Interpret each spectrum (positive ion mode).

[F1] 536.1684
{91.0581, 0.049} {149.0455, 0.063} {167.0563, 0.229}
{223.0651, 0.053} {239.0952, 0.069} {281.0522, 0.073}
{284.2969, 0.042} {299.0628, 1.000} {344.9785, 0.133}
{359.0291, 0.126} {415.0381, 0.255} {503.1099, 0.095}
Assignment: Likely siloxane background ion. The spectrum may be mixed. Retention time: 14.4 min. Collision energy 25.

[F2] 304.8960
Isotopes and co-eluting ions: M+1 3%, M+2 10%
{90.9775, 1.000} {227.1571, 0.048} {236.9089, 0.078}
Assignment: Likely inorganic or metal-containing ion. A better scan would help confirm this. Retention time: 14.5 min. Collision energy 25.

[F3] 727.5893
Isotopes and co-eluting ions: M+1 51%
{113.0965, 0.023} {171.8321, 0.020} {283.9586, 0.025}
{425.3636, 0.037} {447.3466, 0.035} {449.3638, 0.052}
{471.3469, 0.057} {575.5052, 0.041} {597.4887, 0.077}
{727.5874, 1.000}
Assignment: Best ion formula, uncertain: C44H80NaO6+. Retention time: 14.5 min. Collision energy 25.

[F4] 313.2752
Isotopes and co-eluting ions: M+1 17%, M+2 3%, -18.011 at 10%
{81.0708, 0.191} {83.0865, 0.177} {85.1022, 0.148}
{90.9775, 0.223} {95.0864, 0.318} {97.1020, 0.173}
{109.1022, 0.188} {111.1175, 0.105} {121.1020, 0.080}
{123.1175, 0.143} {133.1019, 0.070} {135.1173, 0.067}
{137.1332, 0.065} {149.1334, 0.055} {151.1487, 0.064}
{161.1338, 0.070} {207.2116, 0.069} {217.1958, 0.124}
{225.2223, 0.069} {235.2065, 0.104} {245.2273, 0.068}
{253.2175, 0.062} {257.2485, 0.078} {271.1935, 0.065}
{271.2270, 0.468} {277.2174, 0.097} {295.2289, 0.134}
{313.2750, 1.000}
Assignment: Composition C19H37O3+; not identified further. Possibly formed in the source. Retention time: 14.5 min. Collision energy 25.

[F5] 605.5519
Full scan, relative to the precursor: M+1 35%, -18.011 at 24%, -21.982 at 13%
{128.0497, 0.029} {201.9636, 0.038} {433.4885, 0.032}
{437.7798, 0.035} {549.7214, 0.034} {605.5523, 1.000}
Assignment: Likely inorganic or metal-containing ion. Retention time: 14.5 min. Collision energy 25.

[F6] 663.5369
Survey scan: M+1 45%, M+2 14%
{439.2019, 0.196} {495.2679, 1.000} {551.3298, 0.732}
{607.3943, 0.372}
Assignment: Composition C39H76KO5+; not identified further. Another ion of the same compound would help confirm this. Much of the strong signal is not assigned to this ion. Retention time: 14.5 min. Collision energy 25.

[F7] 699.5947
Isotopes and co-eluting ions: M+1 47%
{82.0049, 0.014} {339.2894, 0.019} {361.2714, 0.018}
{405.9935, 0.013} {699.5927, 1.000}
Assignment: Best ion formula, uncertain: C43H80NaO5+. Retention time: 14.5 min. Collision energy 25.

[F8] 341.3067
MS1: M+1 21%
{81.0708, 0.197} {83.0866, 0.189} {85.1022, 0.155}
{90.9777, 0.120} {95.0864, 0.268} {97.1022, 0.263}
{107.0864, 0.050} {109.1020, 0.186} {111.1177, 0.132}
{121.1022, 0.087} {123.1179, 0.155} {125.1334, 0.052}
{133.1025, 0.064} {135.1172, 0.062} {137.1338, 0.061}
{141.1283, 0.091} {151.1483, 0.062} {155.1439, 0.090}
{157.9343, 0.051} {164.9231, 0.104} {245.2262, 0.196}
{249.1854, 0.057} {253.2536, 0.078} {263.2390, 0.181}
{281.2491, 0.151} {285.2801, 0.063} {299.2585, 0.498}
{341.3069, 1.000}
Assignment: C21H41O3+; most likely C21H40O3 as [M+H]+. No structure assigned. Retention time: 14.5 min. Collision energy 25.

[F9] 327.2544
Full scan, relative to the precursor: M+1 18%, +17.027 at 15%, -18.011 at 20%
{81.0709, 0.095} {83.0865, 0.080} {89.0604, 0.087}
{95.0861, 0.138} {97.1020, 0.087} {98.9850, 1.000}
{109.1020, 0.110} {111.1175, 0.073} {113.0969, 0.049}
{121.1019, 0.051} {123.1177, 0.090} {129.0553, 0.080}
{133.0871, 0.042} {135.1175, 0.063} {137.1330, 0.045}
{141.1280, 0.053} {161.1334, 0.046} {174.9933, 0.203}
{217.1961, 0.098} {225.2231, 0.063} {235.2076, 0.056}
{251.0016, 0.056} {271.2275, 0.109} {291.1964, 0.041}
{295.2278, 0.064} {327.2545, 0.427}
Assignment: Composition C19H35O4+; not identified further. A better scan would help confirm this. Much of the strong signal is not assigned to this ion. Retention time: 14.5 min. Collision energy 25.

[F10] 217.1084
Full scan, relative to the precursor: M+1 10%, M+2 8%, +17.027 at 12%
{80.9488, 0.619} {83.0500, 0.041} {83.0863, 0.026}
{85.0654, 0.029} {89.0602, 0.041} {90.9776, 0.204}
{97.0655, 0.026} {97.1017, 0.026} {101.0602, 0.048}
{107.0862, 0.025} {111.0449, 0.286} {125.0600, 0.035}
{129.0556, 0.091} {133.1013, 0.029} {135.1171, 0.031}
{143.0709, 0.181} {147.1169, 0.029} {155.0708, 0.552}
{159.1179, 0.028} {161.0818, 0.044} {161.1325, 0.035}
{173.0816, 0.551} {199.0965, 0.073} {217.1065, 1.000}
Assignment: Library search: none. No formula scored well. By mass alone: 129.0556 C6H9O3+, 111.0449 C6H7O2+, 101.0602 C5H9O2+, 89.0602 C4H9O2+, 83.0500 C5H7O+. Retention time: 14.5 min. Collision energy 25.

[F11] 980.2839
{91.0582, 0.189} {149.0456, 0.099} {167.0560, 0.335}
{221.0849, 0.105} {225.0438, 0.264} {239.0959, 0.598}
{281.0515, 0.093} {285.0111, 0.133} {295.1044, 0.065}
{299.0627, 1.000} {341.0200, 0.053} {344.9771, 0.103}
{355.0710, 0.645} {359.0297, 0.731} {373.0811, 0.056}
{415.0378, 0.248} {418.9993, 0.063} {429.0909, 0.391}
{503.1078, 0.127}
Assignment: Likely siloxane background ion. Retention time: 14.6 min. Collision energy 25.

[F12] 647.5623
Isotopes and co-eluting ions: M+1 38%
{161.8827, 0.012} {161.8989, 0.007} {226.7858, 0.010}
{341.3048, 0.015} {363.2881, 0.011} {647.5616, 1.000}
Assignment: Best ion formula, uncertain: C39H76NaO5+. Another ion of the same compound would help confirm this. Retention time: 14.6 min. Collision energy 25.

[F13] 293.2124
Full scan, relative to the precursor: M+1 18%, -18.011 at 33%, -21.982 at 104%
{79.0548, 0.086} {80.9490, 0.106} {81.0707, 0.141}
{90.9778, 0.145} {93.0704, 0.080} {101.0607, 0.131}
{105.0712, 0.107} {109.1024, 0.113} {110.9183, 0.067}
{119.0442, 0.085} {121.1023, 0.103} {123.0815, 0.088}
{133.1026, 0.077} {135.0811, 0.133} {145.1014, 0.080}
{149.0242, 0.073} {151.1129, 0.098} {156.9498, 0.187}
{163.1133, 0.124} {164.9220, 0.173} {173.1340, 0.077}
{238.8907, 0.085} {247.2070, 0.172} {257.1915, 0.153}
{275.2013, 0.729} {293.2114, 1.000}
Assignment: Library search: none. No formula scored well. Losses from the precursor: 2 H2O to 257.1915, CH2O2 to 247.2070. By mass alone: 163.1133 C11H15O+, 151.1129 C10H15O+, 123.0815 C8H11O+, 121.1023 C9H13+, 109.1024 C8H13+, 105.0712 C8H9+, 101.0607 C5H9O2+, 81.0707 C6H9+. Retention time: 14.6 min. Collision energy 25.

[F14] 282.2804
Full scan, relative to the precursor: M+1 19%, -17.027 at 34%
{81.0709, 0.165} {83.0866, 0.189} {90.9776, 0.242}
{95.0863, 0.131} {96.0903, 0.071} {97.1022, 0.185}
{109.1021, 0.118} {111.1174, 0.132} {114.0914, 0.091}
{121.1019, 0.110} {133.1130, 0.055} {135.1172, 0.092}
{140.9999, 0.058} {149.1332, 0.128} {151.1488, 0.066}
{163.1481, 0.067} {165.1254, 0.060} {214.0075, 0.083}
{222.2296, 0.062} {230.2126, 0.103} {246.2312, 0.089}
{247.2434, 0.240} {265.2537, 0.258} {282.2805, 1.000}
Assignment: Composition C18H36NO+; not identified further. Retention time: 14.6 min. Collision energy 25.

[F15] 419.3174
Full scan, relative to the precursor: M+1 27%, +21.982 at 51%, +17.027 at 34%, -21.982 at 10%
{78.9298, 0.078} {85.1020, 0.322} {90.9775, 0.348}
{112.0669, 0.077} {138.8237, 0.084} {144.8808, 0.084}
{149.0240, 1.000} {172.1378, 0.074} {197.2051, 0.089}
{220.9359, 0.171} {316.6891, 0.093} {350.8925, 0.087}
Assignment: Likely Diisononyl phthalate, CC(C)CCCCCCOC(=O)c1ccccc1C(=O)OCCCCCCC(C)C or a close isomer (C26H42O4, [M+H]+). Class: Benzene and substituted derivatives. A better scan would help confirm this. Retention time: 14.6 min. Collision energy 25.
Chance of each structure for C26H42O4 [M+H]+: Diisononyl phthalate, CC(C)CCCCCCOC(=O)c1ccccc1C(=O)OCCCCCCC(C)C, p=0.36; Dinonyl phthalate, CCCCCCCCCOC(=O)c1ccccc1C(=O)OCCCCCCCCC, p=0.06; Octyl decyl phthalate, CCCCCCCCCCOC(=O)c1ccccc1C(=O)OCCCCCCCC, p=0.04; 2-(16-methylheptadecoxycarbonyl)benzoic acid, CC(C)CCCCCCCCCCCCCCCOC(=O)c1ccccc1C(=O)O, p=0.03; bis(2-ethylheptyl) benzene-1,2-dicarboxylate, CCCCCC(CC)COC(=O)c1ccccc1C(=O)OCC(CC)CCCCC, p=0.03; something else, p=0.48

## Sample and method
Organism or sample type: Mus musculus
Instrument: Thermo Q Exactive Plus Orbitrap
Run details: material: liver; genotype: wild type; time: 16 weeks; treatment: high-fat diet; method: positive mode, reversed phase C18; chromatography: Reversed phase; ACQUITY UPLC CSH C18 (100 x 2.1mm,1.7um)
Dataset: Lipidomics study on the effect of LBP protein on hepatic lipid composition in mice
